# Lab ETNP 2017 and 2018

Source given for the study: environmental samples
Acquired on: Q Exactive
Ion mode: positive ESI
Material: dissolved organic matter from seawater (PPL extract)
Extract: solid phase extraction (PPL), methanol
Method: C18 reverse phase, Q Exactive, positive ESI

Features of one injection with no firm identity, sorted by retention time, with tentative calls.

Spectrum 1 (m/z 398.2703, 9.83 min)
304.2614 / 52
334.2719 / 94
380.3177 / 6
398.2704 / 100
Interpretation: Best ion formula, uncertain: C20H41NNaO3S+. (p = 0.52).
Annotated peaks: 398.2704 C20H41NNaO3S+ precursor; 334.2719 C19H37NNaO2+; 304.2614 C18H35NNaO+

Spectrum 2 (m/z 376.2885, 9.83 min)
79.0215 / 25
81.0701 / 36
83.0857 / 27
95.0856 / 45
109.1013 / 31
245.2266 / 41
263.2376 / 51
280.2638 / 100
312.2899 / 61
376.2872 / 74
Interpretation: Candidate ion formulas, none certain: C20H42NO3S+ (100% of fragment height). If right, neutral C20H41NO3S, [M+H]+. Under C20H42NO3S+: main product ions: 312.2899 C19H38NO2+, 280.2638 C18H34NO+, 263.2376 C18H31O+, 245.2266 C18H29+, 109.1013 C8H13+, 95.0856 C7H11+, 83.0857 C6H11+, 81.0701 C6H9+, 79.0215 C2H7OS+. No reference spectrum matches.

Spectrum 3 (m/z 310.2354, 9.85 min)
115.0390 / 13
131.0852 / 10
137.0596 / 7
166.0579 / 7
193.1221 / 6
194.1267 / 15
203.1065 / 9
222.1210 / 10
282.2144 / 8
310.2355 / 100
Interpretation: The ion is C16H33NNaO3+. Another ion of the same compound would help confirm this.

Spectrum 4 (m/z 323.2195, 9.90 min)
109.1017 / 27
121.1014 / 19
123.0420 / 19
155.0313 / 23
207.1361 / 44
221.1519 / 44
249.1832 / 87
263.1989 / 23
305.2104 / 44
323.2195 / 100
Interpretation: Best ion formula, uncertain: C17H32NaO4+. (p = 0.58).
Annotated peaks: 323.2195 C17H32NaO4+ precursor; 263.1989 C15H28NaO2+; 249.1832 C14H26NaO2+; 221.1519 C12H22NaO2+; 207.1361 C11H20NaO2+; 155.0313 C5H8NaO4+; 123.0420 C5H8NaO2+; 121.1014 C9H13+; 109.1017 C8H13+

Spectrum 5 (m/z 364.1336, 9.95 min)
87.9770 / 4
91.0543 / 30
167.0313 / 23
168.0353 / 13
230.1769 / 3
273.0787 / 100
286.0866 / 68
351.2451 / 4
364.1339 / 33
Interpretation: Best ion formula, uncertain: C25H18NO2+. (p = 0.62).
Annotated peaks: 364.1339 C25H18NO2+ precursor; 286.0866 C19H12NO2+; 273.0787 C18H11NO2+•; 91.0543 C7H7+

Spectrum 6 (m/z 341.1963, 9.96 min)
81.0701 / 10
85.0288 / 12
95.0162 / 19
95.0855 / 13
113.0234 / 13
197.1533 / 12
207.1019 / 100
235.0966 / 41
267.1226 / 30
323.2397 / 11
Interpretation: Ion C18H29O6+, likely [M+H]+ of C18H28O6; structure open. (p = 0.86).
Annotated peaks: 267.1226 C14H19O5+; 207.1019 C12H15O3+; 197.1533 C12H21O2+; 113.0234 C5H5O3+; 95.0855 C7H11+; 85.0288 C4H5O2+; 81.0701 C6H9+

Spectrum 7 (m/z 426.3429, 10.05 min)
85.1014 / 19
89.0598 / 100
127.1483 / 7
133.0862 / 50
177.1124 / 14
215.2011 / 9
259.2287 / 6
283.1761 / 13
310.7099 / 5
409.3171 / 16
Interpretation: [M+NH4]+ of C21H44O7; best candidate, uncertain: CCCCCCCCCOCCOCCOCCOCCOCCOCCO. Class: Organooxygen compounds. (p = 0.65).
Annotated peaks: 409.3171 C21H45O7+; 283.1761 C12H27O7+; 215.2011 C13H27O2+; 177.1124 C8H17O4+; 133.0862 C6H13O3+; 127.1483 C9H19+; 89.0598 C4H9O2+; 85.1014 C6H13+
Ranked candidates for C21H44O7 [M+NH4]+: CCCCCCCCCOCCOCCOCCOCCOCCOCCO: 0.65; none of these: 0.35

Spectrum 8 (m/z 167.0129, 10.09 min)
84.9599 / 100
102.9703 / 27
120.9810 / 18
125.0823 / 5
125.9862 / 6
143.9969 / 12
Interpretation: Reads as inorganic or metal-containing ion. (p = 0.80)

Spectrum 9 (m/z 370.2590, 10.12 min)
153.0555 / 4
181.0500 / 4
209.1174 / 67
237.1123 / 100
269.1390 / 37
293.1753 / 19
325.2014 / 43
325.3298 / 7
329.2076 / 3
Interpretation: Best ion formula, uncertain: C20H36NO5+. (p = 0.60).
Annotated peaks: 325.2014 C18H29O5+; 293.1753 C17H25O4+; 269.1390 C14H21O5+; 209.1174 C12H17O3+; 181.0500 C9H9O4+

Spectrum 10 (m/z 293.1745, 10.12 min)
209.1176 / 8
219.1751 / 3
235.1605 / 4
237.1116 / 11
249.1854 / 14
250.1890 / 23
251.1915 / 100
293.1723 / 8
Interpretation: Ion C17H25O4+, likely [M+H]+ of C17H24O4; structure open. Much of the strong signal is not assigned to this ion.

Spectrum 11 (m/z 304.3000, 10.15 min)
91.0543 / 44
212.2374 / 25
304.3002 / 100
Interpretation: Benzododecinium, CCCCCCCCCCCC[N+](C)(C)Cc1ccccc1 or a close isomer (C21H38N, [M]+). (p = 0.97).
Annotated peaks: 304.3002 C21H38N+ precursor; 212.2374 C14H30N+; 91.0543 C7H7+
Ranked candidates for C21H38N [M]+: Benzododecinium, CCCCCCCCCCCC[N+](C)(C)Cc1ccccc1: 0.97; none of these: 0.03

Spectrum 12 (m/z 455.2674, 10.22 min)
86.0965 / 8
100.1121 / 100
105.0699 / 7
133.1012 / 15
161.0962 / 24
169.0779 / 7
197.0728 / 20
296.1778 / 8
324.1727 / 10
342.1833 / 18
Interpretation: Low-mass fragments fit 133.1012 C10H13+, 105.0699 C8H9+, 100.1121 C6H14N+, 86.0965 C5H12N+. No confident formula. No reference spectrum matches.

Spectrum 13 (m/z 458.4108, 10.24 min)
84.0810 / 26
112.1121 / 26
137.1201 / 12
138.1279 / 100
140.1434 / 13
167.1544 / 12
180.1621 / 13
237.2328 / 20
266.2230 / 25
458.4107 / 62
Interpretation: Candidate ion formulas, none certain: C29H52N3O+ (96% of fragment height). If right, neutral C29H51N3O, [M+H]+. Under C29H52N3O+: main product ions: 266.2230 C15H28N3O+, 237.2328 C15H29N2+, 167.1544 C10H19N2+, 140.1434 C9H18N+, 138.1279 C9H16N+, 112.1121 C7H14N+, 84.0810 C5H10N+. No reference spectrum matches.

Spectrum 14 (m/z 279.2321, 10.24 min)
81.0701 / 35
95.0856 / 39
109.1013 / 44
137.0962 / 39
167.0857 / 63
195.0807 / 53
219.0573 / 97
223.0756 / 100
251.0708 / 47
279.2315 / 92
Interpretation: The ion is C18H31O2+. This scan alone may not settle the call.

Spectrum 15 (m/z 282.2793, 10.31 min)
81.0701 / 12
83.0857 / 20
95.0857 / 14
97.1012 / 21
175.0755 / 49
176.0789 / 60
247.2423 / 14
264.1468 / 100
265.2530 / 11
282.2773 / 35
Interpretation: The ion is C18H36NO+. Much of the strong signal is not assigned to this ion.

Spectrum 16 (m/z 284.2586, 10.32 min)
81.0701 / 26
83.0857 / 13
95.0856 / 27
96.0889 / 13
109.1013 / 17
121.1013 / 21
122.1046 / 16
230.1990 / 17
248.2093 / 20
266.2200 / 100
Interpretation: Best ion formula, uncertain: C17H34NO2+.

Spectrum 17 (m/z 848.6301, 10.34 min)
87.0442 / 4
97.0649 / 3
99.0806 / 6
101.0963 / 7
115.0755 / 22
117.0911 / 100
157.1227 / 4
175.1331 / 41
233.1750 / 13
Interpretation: Likely CC(O)COC(C)COC(C)COC(C)COC(C)COC(C)COC(C)COC(C)COC(C)COC(C)COC(C)COC(C)COC(C)COC(C)CO (C42H86O15, [M+NH4]+). Class: Organooxygen compounds. (p = 0.78).
Annotated peaks: 233.1750 C12H25O4+; 175.1331 C9H19O3+; 117.0911 C6H13O2+; 115.0755 C6H11O2+; 101.0963 C6H13O+; 99.0806 C6H11O+
Ranked candidates for C42H86O15 [M+NH4]+: CC(O)COC(C)COC(C)COC(C)COC(C)COC(C)COC(C)COC(C)COC(C)COC(C)COC(C)COC(C)COC(C)COC(C)CO: 0.78; none of these: 0.22

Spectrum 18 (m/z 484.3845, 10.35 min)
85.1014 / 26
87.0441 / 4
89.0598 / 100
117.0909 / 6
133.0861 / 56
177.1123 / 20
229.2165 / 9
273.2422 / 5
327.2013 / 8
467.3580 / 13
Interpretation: [M+NH4]+ of C24H50O8; a weak lead is CCCCCCCCCCOCCOCCOCCOCCOCCOCCOCCO or something close to it. Class: Organooxygen compounds. (p = 0.66).
Annotated peaks: 467.3580 C24H51O8+; 327.2013 C14H31O8+; 229.2165 C14H29O2+; 177.1123 C8H17O4+; 133.0861 C6H13O3+; 117.0909 C6H13O2+; 89.0598 C4H9O2+; 87.0441 C4H7O2+; 85.1014 C6H13+
Ranked candidates for C24H50O8 [M+NH4]+: CCCCCCCCCCOCCOCCOCCOCCOCCOCCOCCO: 0.66; none of these: 0.34

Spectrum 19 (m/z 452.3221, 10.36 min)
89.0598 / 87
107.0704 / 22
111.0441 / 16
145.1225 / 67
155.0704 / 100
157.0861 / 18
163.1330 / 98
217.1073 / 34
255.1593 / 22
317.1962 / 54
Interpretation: [M+NH4]+ of C22H42O8; best candidate, uncertain: Bis[2-(2-butoxyethoxy)ethyl] hexandioate, CCCCOCCOCCOC(=O)CCCCC(=O)OCCOCCOCCCC. (p = 0.65).
Annotated peaks: 217.1073 C10H17O5+; 163.1330 C8H19O3+; 157.0861 C8H13O3+; 155.0704 C8H11O3+; 145.1225 C8H17O2+; 111.0441 C6H7O2+; 107.0704 C4H11O3+; 89.0598 C4H9O2+
Ranked candidates for C22H42O8 [M+NH4]+: Bis[2-(2-butoxyethoxy)ethyl] hexandioate, CCCCOCCOCCOC(=O)CCCCC(=O)OCCOCCOCCCC: 0.65; bis[2-[2-(2-methylpropoxy)ethoxy]ethyl] hexanedioate, CC(C)COCCOCCOC(=O)CCCCC(=O)OCCOCCOCC(C)C: 0.05; none of these: 0.30

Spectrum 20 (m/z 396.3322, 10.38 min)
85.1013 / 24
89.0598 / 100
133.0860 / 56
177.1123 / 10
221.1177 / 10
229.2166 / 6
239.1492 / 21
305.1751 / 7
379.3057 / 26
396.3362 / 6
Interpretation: [M+NH4]+ of C20H42O6; a weak lead is 2-[2-[2-[2-(2-decoxyethoxy)ethoxy]ethoxy]ethoxy]ethanol, CCCCCCCCCCOCCOCCOCCOCCOCCO or something close to it. Class: Organooxygen compounds. (p = 0.51).
Annotated peaks: 396.3362 C20H46NO6+ precursor; 379.3057 C20H43O6+; 239.1492 C10H23O6+; 177.1123 C8H17O4+; 133.0860 C6H13O3+; 89.0598 C4H9O2+; 85.1013 C6H13+
Ranked candidates for C20H42O6 [M+NH4]+: 2-[2-[2-[2-(2-decoxyethoxy)ethoxy]ethoxy]ethoxy]ethanol, CCCCCCCCCCOCCOCCOCCOCCOCCO: 0.51; CCCCC(C)CCCCOCCOCCOCCOCCOCCO: 0.06; CCCCCCC(C)CCOCCOCCOCCOCCOCCO: 0.05; CC(C)CCCCCCCOCCOCCOCCOCCOCCO: 0.04; CCCCCC(C)CCCOCCOCCOCCOCCOCCO: 0.04; none of these: 0.30

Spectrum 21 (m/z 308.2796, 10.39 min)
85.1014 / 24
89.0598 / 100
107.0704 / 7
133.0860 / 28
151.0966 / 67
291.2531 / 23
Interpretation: [M+NH4]+ of C16H34O4; a weak lead is 2-[2-(2-decoxyethoxy)ethoxy]ethanol, CCCCCCCCCCOCCOCCOCCO or something close to it. (p = 0.56).
Annotated peaks: 291.2531 C16H35O4+; 151.0966 C6H15O4+; 107.0704 C4H11O3+; 85.1014 C6H13+
Ranked candidates for C16H34O4 [M+NH4]+: 2-[2-(2-decoxyethoxy)ethoxy]ethanol, CCCCCCCCCCOCCOCCOCCO: 0.56; 2-[2-[2-(8-methylnonoxy)ethoxy]ethoxy]ethanol, CC(C)CCCCCCCOCCOCCOCCO: 0.11; none of these: 0.33

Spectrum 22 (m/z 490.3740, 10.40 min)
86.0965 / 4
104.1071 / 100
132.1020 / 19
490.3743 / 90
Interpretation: [M+H]+ of C26H51NO7; probably LDGCC 16:0, CCCCCCCCCCCCCCCC(=O)OCC(O)COC(OCC[N+](C)(C)C)C(=O)[O-] or a near isomer. (p = 0.84).
Annotated peaks: 490.3743 C26H52NO7+ precursor; 132.1020 C6H14NO2+; 104.1071 C5H14NO+
Ranked candidates for C26H51NO7 [M+H]+: LDGCC 16:0, CCCCCCCCCCCCCCCC(=O)OCC(O)COC(OCC[N+](C)(C)C)C(=O)[O-]: 0.84; none of these: 0.16

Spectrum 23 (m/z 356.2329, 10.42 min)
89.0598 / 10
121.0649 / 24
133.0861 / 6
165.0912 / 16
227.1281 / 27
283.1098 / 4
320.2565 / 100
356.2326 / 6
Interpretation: Precursor loses HCl to 320.2565. Low-mass fragments fit 165.0912 C10H13O2+, 133.0861 C6H13O3+, 121.0649 C8H9O+, 89.0598 C4H9O2+. No confident formula. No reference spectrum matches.

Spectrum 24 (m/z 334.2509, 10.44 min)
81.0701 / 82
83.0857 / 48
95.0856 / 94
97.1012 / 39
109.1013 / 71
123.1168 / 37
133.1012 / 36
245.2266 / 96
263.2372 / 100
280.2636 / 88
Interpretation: Low-mass fragments fit 133.1012 C10H13+, 123.1168 C9H15+, 109.1013 C8H13+, 97.1012 C7H13+, 95.0856 C7H11+, 83.0857 C6H11+, 81.0701 C6H9+. Candidate ion formulas, none certain: C17H37NO3P+ (93% of fragment height). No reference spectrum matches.

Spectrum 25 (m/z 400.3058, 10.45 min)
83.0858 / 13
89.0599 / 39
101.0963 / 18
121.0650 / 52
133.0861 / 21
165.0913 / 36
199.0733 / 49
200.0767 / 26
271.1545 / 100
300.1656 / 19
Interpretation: [M+NH4]+ of C22H38O5; a weak lead is Triton X-45(n=4), CC(C)(C)CC(C)(C)c1ccc(OCCOCCOCCOCCO)cc1 or something close to it. (p = 0.51).
Annotated peaks: 271.1545 C14H23O5+; 165.0913 C10H13O2+; 121.0650 C8H9O+; 101.0963 C6H13O+; 83.0858 C6H11+
Ranked candidates for C22H38O5 [M+NH4]+: Triton X-45(n=4), CC(C)(C)CC(C)(C)c1ccc(OCCOCCOCCOCCO)cc1: 0.35; none of these: 0.65

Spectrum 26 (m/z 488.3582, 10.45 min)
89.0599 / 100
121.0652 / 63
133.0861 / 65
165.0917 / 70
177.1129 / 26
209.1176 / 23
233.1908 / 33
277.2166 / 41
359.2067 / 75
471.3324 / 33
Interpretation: [M+NH4]+ of C26H46O7; best candidate, uncertain: CC(C)(C)CC(C)(C)c1ccc(OCCOCCOCCOCCOCCOCCO)cc1. (p = 0.51).
Annotated peaks: 471.3324 C26H47O7+; 359.2067 C18H31O7+; 233.1908 C16H25O+; 209.1176 C12H17O3+; 165.0917 C10H13O2+; 121.0652 C8H9O+
Ranked candidates for C26H46O7 [M+NH4]+: CC(C)(C)CC(C)(C)c1ccc(OCCOCCOCCOCCOCCOCCO)cc1: 0.51; none of these: 0.49

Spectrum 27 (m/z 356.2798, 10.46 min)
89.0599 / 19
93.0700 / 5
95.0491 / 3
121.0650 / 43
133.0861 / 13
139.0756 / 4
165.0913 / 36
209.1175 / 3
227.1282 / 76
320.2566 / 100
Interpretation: The ion is C20H38NO4+. (p = 0.97).
Annotated peaks: 227.1282 C12H19O4+; 165.0913 C10H13O2+; 139.0756 C8H11O2+; 121.0650 C8H9O+; 93.0700 C7H9+

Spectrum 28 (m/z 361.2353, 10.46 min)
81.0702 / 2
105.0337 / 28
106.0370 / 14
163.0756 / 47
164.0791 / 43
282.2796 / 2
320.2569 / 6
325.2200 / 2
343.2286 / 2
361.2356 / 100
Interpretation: Best ion formula, uncertain: C20H34NaO4+. (p = 0.73).
Annotated peaks: 361.2356 C20H34NaO4+ precursor; 163.0756 C10H11O2+; 105.0337 C7H5O+

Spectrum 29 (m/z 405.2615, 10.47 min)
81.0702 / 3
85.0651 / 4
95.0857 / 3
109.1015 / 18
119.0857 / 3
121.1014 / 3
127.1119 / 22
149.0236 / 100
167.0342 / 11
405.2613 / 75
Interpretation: Ion C22H38NaO5+, likely [M+Na]+ of C22H38O5; structure open. Another ion of the same compound would help confirm this. (p = 0.81).
Annotated peaks: 405.2613 C22H38NaO5+ precursor; 167.0342 C8H7O4+; 149.0236 C8H5O3+; 127.1119 C8H15O+; 109.1015 C8H13+

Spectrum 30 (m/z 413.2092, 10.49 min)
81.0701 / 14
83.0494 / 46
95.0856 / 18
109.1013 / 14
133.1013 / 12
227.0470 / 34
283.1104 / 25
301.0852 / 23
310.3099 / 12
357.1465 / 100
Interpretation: Precursor loses C4H8 to 357.1465. Low-mass fragments fit 133.1013 C10H13+, 109.1013 C8H13+, 95.0856 C7H11+, 83.0494 C5H7O+, 81.0701 C6H9+. No confident formula. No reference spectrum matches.

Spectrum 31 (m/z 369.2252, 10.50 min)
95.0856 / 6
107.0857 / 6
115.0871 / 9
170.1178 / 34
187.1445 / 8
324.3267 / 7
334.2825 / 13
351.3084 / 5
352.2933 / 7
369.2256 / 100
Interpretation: Best ion formula, uncertain: C18H34NaO6+. Another ion of the same compound would help confirm this.

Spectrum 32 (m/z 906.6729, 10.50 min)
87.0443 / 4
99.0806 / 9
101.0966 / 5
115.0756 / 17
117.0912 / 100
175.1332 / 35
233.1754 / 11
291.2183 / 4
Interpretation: Likely CC(O)COC(C)COC(C)COC(C)COC(C)COC(C)COC(C)COC(C)COC(C)COC(C)COC(C)COC(C)COC(C)COC(C)COC(C)CO (C45H92O16, [M+NH4]+). Class: Organooxygen compounds. (p = 0.77).
Annotated peaks: 233.1754 C12H25O4+; 175.1332 C9H19O3+; 117.0912 C6H13O2+; 115.0756 C6H11O2+; 101.0966 C6H13O+; 99.0806 C6H11O+
Ranked candidates for C45H92O16 [M+NH4]+: CC(O)COC(C)COC(C)COC(C)COC(C)COC(C)COC(C)COC(C)COC(C)COC(C)COC(C)COC(C)COC(C)COC(C)COC(C)CO: 0.77; none of these: 0.23

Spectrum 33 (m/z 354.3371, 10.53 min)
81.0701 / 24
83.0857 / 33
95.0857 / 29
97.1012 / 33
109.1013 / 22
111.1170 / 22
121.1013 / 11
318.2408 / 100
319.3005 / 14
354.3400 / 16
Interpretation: The ion is C22H44NO2+. (p = 0.96).
Annotated peaks: 354.3400 C22H44NO2+ precursor; 319.3005 C22H39O+; 121.1013 C9H13+; 111.1170 C8H15+; 109.1013 C8H13+; 97.1012 C7H13+; 95.0857 C7H11+; 83.0857 C6H11+; 81.0701 C6H9+

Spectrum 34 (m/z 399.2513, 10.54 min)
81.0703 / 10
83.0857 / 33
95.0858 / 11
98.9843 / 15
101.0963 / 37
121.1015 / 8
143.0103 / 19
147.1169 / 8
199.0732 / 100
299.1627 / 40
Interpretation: Likely Tri(butoxyethyl)phosphate, CCCCOCCOP(=O)(OCCOCCCC)OCCOCCCC (C18H39O7P, [M+H]+). (p = 0.85).
Annotated peaks: 299.1627 C12H28O6P+ (*OP(=O)(OCCOCCCC)OCCOCCCC); 199.0732 C6H16O5P+; 147.1169 C11H15+; 143.0103 C2H8O5P+; 121.1015 C9H13+; 101.0963 C6H13O+ (*CCOCCCC); 98.9843 H4O4P+; 95.0858 C7H11+; 83.0857 C6H11+; 81.0703 C6H9+
Ranked candidates for C18H39O7P [M+H]+: Tri(butoxyethyl)phosphate, CCCCOCCOP(=O)(OCCOCCCC)OCCOCCCC: 0.85; none of these: 0.15
